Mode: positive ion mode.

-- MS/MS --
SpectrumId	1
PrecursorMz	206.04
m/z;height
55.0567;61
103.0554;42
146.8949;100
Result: Reads as inorganic or metal-containing ion. This scan alone may not settle the call. Retention 7.4 min.

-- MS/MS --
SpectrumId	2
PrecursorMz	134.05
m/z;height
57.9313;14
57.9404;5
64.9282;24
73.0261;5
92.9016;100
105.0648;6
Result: Reads as inorganic or metal-containing ion. Retention 7.4 min.

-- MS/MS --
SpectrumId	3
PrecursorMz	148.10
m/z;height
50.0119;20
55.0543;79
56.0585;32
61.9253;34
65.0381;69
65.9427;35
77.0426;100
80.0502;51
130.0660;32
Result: Reads as inorganic or metal-containing ion. This scan alone may not settle the call. Retention 7.4 min.

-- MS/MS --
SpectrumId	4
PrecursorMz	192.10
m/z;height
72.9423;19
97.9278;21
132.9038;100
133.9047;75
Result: Reads as inorganic or metal-containing ion. This scan alone may not settle the call. Retention 7.4 min.

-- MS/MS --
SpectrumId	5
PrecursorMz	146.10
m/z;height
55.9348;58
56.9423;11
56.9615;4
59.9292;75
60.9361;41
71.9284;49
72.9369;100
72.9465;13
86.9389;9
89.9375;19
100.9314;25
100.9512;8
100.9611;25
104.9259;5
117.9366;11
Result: Reads as inorganic or metal-containing ion. Retention 7.4 min.

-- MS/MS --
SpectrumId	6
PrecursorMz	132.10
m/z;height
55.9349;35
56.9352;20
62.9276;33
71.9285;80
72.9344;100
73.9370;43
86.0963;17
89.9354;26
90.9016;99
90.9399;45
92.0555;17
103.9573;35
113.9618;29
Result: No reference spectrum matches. No confident formula. Fragments with one fitting formula: 86.0963 C5H12N+. Retention 7.4 min.

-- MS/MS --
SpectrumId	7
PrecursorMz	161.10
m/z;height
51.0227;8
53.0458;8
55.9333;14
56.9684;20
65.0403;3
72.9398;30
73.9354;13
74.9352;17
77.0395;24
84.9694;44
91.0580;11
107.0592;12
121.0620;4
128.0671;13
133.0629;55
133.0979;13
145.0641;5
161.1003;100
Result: Reads as inorganic or metal-containing ion. This scan alone may not settle the call. Retention 7.4 min.

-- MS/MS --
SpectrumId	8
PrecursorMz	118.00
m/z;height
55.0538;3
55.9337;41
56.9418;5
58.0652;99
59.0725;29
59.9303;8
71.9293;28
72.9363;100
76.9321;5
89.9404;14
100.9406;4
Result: Reads as inorganic or metal-containing ion. Retention 7.4 min.

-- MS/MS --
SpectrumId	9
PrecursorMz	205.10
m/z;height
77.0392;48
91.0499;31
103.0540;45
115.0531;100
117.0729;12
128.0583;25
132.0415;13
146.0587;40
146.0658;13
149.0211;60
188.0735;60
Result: Reads as inorganic or metal-containing ion. This scan alone may not settle the call. Retention 7.4 min.

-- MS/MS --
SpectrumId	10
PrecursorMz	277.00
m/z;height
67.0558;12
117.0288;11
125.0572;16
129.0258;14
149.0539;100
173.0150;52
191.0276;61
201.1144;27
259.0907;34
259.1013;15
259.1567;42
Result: Reads as inorganic or metal-containing ion. This scan alone may not settle the call. Retention 7.4 min.

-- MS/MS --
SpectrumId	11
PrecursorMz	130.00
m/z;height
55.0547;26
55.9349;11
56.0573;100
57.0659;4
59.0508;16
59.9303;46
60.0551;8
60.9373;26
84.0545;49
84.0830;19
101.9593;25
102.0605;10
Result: Reads as inorganic or metal-containing ion. This scan alone may not settle the call. Retention 7.4 min.

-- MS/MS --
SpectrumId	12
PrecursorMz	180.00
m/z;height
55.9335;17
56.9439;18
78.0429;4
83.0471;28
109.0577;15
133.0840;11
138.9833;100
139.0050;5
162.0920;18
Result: Reads as inorganic or metal-containing ion. Retention 7.4 min.

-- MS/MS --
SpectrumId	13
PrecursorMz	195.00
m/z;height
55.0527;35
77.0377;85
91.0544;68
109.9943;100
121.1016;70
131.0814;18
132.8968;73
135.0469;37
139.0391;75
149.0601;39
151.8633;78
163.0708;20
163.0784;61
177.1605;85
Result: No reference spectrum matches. No confident formula. Retention 7.4 min.

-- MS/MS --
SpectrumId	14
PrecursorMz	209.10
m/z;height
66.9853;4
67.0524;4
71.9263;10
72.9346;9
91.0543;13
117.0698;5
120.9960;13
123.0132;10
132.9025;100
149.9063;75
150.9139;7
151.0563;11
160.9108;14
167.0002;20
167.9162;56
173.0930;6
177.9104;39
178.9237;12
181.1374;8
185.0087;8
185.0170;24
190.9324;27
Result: Reads as inorganic or metal-containing ion. Retention 7.4 min.

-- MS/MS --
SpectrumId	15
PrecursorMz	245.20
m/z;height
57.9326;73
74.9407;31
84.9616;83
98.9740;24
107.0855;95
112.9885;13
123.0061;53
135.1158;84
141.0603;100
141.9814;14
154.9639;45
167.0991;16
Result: Reads as inorganic or metal-containing ion. This scan alone may not settle the call. Retention 7.4 min.

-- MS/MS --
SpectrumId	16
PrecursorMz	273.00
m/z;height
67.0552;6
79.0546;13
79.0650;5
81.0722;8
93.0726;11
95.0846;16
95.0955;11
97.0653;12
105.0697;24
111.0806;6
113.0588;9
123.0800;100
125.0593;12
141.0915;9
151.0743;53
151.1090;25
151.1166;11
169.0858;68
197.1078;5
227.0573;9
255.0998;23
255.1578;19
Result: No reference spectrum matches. No confident formula. Retention 7.4 min.

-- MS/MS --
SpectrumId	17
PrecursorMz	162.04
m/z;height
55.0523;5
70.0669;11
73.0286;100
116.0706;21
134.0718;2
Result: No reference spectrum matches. No confident formula. Fragments with one fitting formula: 73.0286 C3H5O2+. Retention 7.4 min.

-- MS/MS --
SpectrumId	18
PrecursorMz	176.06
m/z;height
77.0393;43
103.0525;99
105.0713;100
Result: Reads as inorganic or metal-containing ion. This scan alone may not settle the call. Retention 7.4 min.

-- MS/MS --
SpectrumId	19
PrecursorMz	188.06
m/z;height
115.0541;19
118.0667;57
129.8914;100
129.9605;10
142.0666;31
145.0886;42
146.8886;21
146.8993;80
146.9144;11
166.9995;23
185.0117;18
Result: Reads as inorganic or metal-containing ion. This scan alone may not settle the call. Retention 7.4 min.

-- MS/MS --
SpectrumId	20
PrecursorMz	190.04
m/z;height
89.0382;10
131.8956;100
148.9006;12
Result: Reads as inorganic or metal-containing ion. This scan alone may not settle the call. Retention 7.4 min.

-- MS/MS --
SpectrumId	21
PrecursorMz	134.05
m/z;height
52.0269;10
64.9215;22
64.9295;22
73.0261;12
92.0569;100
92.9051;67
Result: Reads as inorganic or metal-containing ion. This scan alone may not settle the call. Retention 7.4 min.

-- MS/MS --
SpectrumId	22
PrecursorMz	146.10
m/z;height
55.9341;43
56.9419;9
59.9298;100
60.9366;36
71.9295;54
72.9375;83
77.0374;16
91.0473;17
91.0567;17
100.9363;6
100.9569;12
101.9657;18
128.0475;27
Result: Reads as inorganic or metal-containing ion. Retention 7.4 min.

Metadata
Organism or sample type: Mus musculus
Acquired on: ABI Sciex 5600 TripleTOF
Material: serum
Treatment: none (chow diet)
Genotype: wild type
Title: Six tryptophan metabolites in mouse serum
